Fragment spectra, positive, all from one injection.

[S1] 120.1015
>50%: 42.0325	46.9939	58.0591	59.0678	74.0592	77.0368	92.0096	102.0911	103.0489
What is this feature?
Tentative composition C5H14NO2+. Much of the strong signal is not assigned to this ion. The spectrum may be mixed. RT 3.6 min.

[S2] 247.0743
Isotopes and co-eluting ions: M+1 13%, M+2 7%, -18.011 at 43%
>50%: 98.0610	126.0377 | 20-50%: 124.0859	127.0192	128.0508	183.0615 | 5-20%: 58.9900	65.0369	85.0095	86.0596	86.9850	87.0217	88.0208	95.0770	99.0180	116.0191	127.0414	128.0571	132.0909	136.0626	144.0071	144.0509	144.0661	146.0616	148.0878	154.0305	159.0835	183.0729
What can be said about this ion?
Ranked ion formulas (unconfirmed): C9H15N2O4S+ (score 0.39, explains 50%). By mass alone: 99.0180 C3H3N2O2+, 98.0610 C5H8NO+, 86.0596 C4H8NO+. RT 3.6 min.

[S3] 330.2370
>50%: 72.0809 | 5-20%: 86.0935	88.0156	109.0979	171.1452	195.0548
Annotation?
Tentative composition C16H32N3O4+. A better scan would help confirm this. The spectrum may be mixed. RT 3.6 min.
Possible structures for C16H31N3O4 [M+H]+ (probability): Val-Val-Ile, CCC(C)C(NC(=O)C(NC(=O)C(N)C(C)C)C(C)C)C(=O)O: 0.12 | Val-Val-Leu, CC(C)CC(NC(=O)C(NC(=O)C(N)C(C)C)C(C)C)C(=O)O: 0.04 | Leu-Val-Val, CC(C)CC(N)C(=O)NC(C(=O)NC(C(=O)O)C(C)C)C(C)C: 0.03 | something else: 0.81

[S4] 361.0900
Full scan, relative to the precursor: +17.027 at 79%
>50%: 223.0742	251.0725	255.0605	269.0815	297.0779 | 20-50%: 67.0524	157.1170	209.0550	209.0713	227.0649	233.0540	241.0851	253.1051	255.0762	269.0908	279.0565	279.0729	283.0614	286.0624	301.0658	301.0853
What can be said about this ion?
Tentative composition C18H17O8+. Another ion of the same compound would help confirm this. Much of the strong signal is not assigned to this ion. RT 3.6 min.

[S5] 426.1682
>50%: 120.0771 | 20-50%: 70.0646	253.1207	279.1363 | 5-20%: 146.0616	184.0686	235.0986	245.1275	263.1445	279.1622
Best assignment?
Likely formula C19H27N3O6S ([M+H]+, ion C19H28N3O6S+). Likely class: Polypeptides. A better scan would help confirm this. The spectrum may be mixed. RT 3.6 min.
Possible structures for C19H27N3O6S [M+H]+ (probability): CSCCC(NC(C)=O)C(=O)NC(Cc1ccccc1)C(=O)NC(CO)C(=O)O (in silico): 0.21 | something else: 0.79

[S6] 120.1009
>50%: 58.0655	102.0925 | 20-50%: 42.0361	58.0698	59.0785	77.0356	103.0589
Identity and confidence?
The ion is C5H14NO2+. A better scan would help confirm this. The spectrum may be mixed. RT 3.7 min.
Possible structures for C5H13NO2 [M+H]+ (probability): 1-hydroxy-2-(trimethylazaniumyl)ethanolate, C[N+](C)(C)CC([O-])O: 0.17 | something else: 0.83

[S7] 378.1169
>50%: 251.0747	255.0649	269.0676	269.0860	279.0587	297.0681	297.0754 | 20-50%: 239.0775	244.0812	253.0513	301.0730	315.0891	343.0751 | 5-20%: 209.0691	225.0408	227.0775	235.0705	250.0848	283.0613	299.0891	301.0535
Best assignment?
Tentative composition C18H20NO8+. RT 3.7 min.

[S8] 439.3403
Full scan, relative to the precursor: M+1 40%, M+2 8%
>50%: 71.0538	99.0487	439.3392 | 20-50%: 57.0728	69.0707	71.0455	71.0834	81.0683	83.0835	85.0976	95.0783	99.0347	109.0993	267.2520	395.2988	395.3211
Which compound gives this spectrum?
Tentative composition C26H47O5+. A better scan would help confirm this. Much of the strong signal is not assigned to this ion. RT 3.7 min.

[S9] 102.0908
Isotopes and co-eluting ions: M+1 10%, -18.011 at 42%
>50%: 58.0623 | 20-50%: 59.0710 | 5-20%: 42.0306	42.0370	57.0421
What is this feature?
Tentative composition C5H12NO+. A better scan would help confirm this. Much of the strong signal is not assigned to this ion. RT 3.7 min.

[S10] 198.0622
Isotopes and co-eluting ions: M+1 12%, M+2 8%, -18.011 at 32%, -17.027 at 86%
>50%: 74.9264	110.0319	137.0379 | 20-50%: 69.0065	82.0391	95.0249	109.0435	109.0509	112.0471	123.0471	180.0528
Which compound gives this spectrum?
Mass differences fit H2O to 180.0528. By mass alone: 82.0391 C3H4N3+. RT 3.7 min.

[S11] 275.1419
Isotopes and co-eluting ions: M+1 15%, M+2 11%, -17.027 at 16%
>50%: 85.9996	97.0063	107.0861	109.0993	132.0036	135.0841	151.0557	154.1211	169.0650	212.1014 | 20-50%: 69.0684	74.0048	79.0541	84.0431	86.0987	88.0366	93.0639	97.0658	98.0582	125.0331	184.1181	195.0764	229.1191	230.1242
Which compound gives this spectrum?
Likely formula C12H22N2O3S ([M+H]+, ion C12H23N2O3S+). Likely class: Carboxylic acids and derivatives. A better scan would help confirm this. RT 3.7 min.
Possible structures for C12H22N2O3S [M+H]+ (probability): NC(=O)CCCCCCCC1NC(C(=O)O)CS1 (in silico): 0.11 | something else: 0.89

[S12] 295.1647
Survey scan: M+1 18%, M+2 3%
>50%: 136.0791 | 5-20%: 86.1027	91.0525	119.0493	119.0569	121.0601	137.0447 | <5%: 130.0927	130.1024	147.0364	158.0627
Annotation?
The ion is C15H23N2O4+. A better scan would help confirm this. Much of the strong signal is not assigned to this ion. RT 3.7 min.

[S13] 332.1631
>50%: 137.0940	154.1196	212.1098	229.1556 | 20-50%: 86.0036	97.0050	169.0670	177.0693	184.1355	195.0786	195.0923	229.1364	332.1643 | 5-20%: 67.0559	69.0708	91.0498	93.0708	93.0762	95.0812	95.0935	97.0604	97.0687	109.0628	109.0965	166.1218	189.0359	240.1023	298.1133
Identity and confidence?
By mass alone: 93.0708 C7H9+, 69.0708 C5H9+. RT 3.7 min.

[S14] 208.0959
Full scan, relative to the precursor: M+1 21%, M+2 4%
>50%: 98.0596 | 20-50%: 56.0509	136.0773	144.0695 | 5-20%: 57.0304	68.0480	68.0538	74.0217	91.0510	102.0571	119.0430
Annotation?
Tentative composition C11H14NO3+. A better scan would help confirm this. RT 3.7 min.

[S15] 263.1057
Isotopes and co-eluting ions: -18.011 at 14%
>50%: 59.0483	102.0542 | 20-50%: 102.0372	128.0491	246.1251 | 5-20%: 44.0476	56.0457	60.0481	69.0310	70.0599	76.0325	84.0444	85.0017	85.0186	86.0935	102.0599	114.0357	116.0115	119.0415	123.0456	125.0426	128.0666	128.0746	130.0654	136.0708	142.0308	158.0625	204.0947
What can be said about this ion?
Tentative composition C10H19N2O4S+. Another ion of the same compound would help confirm this. RT 3.7 min.

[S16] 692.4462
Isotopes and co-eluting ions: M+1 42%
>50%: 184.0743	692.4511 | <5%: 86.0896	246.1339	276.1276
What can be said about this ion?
Tentative composition C35H67NO10P+. RT 3.7 min.

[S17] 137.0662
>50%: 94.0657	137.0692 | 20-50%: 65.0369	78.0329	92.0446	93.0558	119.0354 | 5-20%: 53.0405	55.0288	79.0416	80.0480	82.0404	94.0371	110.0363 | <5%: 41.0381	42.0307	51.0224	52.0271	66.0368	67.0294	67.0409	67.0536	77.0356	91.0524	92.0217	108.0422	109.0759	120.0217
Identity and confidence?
Mass differences fit CH3NO to 92.0446. RT 3.7 min.

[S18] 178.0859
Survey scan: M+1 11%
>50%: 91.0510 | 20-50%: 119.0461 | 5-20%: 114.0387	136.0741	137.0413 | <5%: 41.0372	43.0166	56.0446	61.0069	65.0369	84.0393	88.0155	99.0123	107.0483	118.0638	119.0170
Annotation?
The ion is C10H12NO2+. A better scan would help confirm this. Much of the strong signal is not assigned to this ion. RT 3.7 min.

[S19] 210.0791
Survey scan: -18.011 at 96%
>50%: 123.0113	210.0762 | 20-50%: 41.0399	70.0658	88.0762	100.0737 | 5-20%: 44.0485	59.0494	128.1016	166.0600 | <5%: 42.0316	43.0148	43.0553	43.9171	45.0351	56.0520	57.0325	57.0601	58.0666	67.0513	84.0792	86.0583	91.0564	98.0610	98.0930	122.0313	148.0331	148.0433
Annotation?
By mass alone: 88.0762 C4H10NO+, 70.0658 C4H8N+, 59.0494 C3H7O+, 44.0485 C2H6N+, 41.0399 C3H5+. RT 3.7 min.

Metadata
Sample origin: Homo sapiens
Instrument: ABI Sciex 6600 TripleTOF
Material: Cultured cells
Strain: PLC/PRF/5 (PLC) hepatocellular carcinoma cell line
Genotype: wild type
This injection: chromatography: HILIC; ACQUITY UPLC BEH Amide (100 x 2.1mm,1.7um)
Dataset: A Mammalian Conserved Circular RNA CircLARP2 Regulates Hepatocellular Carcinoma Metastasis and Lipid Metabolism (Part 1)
